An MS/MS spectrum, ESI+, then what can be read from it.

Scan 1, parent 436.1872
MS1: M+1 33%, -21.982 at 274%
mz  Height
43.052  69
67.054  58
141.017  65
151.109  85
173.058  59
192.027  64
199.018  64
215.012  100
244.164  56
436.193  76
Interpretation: Fragments with one fitting formula: 43.052 C3H7+. RT = 10.6 min Energy setting: 20.

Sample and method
Organism: Homo sapiens
Acquired on: Bruker TIMS tof MS
Material: urine
Extract: FASP filtrate
Sample: chromatography: Reversed phase; Bruker Intensity Solo 1.8 C18-2 (2.1 × 100 mm 1.8 μm 90 Å); sample source: Urine; factor: Metabolite peak Area
Dataset: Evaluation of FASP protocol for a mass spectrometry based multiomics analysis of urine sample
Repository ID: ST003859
